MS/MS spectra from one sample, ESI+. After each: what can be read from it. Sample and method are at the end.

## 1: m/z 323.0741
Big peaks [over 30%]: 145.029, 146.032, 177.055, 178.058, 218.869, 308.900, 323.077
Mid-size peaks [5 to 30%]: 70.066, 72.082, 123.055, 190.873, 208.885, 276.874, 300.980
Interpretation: Low-mass fragments fit 72.082 C4H10N+, 70.066 C4H8N+. Formula: undetermined. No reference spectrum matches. The spectrum may be mixed. Eluted at 291 s. Collision energy 40.

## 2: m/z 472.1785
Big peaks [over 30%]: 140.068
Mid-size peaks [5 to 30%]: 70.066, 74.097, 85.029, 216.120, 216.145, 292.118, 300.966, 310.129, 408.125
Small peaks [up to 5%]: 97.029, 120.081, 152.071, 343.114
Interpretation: Low-mass fragments fit 85.029 C4H5O2+, 74.097 C4H12N+, 70.066 C4H8N+. Formula: undetermined. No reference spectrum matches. Eluted at 299 s. Collision energy 40.

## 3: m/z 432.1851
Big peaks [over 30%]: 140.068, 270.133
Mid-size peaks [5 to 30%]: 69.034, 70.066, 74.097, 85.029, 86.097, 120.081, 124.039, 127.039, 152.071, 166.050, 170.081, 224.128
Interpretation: Neutral losses: C6H10O5 to 270.133. Low-mass fragments fit 152.071 C8H10NO2+, 120.081 C8H10N+, 86.097 C5H12N+, 85.029 C4H5O2+, 74.097 C4H12N+, 70.066 C4H8N+, 69.034 C4H5O+. Formula: undetermined. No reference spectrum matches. Eluted at 299 s. Collision energy 40.

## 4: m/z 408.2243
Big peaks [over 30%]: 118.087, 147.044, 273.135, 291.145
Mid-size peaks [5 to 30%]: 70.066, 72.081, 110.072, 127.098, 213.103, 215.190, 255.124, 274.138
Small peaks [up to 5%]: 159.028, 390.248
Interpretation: Low-mass fragments fit 127.098 C5H11N4+, 118.087 C5H12NO2+, 110.072 C5H8N3+, 72.081 C4H10N+, 70.066 C4H8N+. Formula candidates: C19H30N5O5+ (87% of fragment height). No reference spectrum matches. Eluted at 307 s. Collision energy 40.

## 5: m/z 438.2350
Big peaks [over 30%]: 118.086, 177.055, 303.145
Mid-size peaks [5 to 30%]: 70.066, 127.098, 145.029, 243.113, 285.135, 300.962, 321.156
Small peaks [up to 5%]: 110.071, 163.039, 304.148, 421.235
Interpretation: Low-mass fragments fit 127.098 C5H11N4+, 118.086 C5H12NO2+, 70.066 C4H8N+. Formula candidates: C20H32N5O6+ (90% of fragment height). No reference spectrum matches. Eluted at 310 s. Collision energy 40.

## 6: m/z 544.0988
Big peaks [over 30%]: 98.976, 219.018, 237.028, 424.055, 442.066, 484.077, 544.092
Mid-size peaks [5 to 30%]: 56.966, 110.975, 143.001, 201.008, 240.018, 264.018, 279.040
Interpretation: Formula: undetermined. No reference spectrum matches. Eluted at 310 s. Collision energy 40.

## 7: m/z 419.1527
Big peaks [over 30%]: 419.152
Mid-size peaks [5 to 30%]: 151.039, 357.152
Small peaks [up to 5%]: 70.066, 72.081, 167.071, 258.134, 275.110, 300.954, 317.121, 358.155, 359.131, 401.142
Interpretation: Formula candidates: C20H21F2N4O4+ (90% of fragment height). If right, neutral C20H20F2N4O4, [M+H]+. If C20H21F2N4O4+: peaks explained: 401.142 C20H19F2N4O3+, 359.131 C18H17F2N4O2+, 357.152 C19H19F2N4O+, 167.071 C9H11O3+, 151.039 C8H7O3+, 72.081 C4H10N+, 70.066 C4H8N+. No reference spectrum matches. Eluted at 315 s. Collision energy 40.

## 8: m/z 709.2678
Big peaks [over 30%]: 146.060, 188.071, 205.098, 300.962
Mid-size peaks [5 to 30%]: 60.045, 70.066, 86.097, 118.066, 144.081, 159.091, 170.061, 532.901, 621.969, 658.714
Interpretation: Low-mass fragments fit 144.081 C10H10N+, 118.066 C8H8N+, 70.066 C4H8N+, 60.045 C2H6NO+. Formula: undetermined. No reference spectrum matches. The spectrum may be mixed. Eluted at 316 s. Collision energy 40.

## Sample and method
Sample origin: Triticum aestivum
Acquired on: Thermo Q Exactive HF-X Orbitrap
Sample metadata: method: positive polarity, C18; extract: 80% methanol; strain: Zhoumai 22; material: grain; sample source: wheat grains; cultivar: ZM22
Study: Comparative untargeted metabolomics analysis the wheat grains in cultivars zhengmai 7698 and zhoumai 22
